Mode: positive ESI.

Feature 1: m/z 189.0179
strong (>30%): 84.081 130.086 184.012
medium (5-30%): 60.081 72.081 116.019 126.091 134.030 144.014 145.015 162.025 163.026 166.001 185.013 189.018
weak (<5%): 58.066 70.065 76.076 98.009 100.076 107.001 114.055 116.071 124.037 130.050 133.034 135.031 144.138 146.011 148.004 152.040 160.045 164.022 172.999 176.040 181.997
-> No confident formula. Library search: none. Observed at 16 s.

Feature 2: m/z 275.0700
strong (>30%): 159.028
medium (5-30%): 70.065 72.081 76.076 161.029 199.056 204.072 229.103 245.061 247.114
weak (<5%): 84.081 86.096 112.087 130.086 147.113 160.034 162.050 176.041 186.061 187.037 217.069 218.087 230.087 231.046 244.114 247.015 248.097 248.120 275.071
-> Low-mass fragments fit 76.076 C3H10NO+, 72.081 C4H10N+, 70.065 C4H8N+. No confident formula. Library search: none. Observed at 17 s.

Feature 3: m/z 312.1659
strong (>30%): 94.065 [C6H8N+] 138.055 [C7H8NO2+] 175.119 [C6H15N4O2+]
medium (5-30%): 60.056 70.065 [C4H8N+] 72.081 [C4H10N+] 76.076 [C3H10NO+] 116.071 [C5H10NO2+] 158.093 [C6H12N3O2+] 164.921 170.041 180.025 198.036 236.149 [C11H18N5O+ (loss of C2H4O3)] 289.161 290.057
weak (<5%): 73.029 86.096 90.055 104.107 110.071 118.086 130.098 [C5H12N3O+] 139.058 156.077 176.124 195.075 195.124 199.020 213.034 213.123 225.035 267.042 268.044 271.150 272.046
-> Ion formula probably C13H22N5O4+. Another ion of the same compound would help confirm this. (p = 0.52). Observed at 17 s.

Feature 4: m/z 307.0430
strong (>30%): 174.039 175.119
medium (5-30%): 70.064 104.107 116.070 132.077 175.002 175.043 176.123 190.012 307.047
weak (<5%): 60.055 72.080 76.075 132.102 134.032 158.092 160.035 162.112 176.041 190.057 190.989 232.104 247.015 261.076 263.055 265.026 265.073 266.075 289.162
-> Precursor loses C5H8O4 to 175.002. Low-mass fragments fit 116.070 C5H10NO2+, 104.107 C5H14NO+. No confident formula. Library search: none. Observed at 17 s.

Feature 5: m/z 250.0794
strong (>30%): 134.032 [C4H5N3NaO+]
medium (5-30%): 175.119 250.080 [precursor]
weak (<5%): 76.076 [C3H10NO+] 105.003 118.086 129.003 143.019 147.014 161.030 189.024
-> Likely formula C9H13N3O4 ([M+Na]+, ion C9H13N3NaO4+). (p = 0.82). Observed at 17 s.
Candidates for C9H13N3O4 [M+Na]+, with the chance of each: 0.13 Deoxycytidine, N=c1ccn(C2CC(O)C(CO)O2)c(O)n1; 0.87 something else

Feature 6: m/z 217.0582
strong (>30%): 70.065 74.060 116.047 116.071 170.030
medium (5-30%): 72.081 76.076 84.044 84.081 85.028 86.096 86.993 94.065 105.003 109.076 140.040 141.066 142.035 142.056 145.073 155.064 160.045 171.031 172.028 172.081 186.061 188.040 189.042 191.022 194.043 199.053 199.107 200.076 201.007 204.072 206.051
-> Ion formula probably C9H10N2NaO3+. Observed at 18 s.

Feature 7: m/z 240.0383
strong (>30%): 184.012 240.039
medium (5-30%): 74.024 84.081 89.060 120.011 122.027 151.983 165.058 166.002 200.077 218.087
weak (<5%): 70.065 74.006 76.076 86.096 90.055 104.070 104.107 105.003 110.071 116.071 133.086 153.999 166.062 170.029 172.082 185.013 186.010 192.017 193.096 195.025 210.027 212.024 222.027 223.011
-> Precursor loses CH2O to 210.027. Low-mass fragments fit 90.055 C3H8NO2+, 89.060 C4H9O2+, 74.024 C2H4NO2+. No confident formula. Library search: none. Observed at 18 s.

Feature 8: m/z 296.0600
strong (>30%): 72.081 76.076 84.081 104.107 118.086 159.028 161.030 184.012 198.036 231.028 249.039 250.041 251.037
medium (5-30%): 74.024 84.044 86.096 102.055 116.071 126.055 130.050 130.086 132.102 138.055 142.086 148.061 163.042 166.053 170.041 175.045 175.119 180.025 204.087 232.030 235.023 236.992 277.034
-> Low-mass fragments fit 142.086 C7H12NO2+, 138.055 C7H8NO2+, 130.050 C5H8NO3+, 126.055 C6H8NO2+, 116.071 C5H10NO2+, 102.055 C4H8NO2+, 86.096 C5H12N+, 84.081 C5H10N+, 84.044 C4H6NO+, 76.076 C3H10NO+, 74.024 C2H4NO2+, 72.081 C4H10N+. No confident formula. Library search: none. Observed at 19 s.

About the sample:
Source given for the study: environmental samples
Instrument: Q Exactive
Preparation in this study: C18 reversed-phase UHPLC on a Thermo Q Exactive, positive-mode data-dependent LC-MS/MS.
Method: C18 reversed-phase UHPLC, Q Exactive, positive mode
Title: EMP 500 Metabolomics
MassIVE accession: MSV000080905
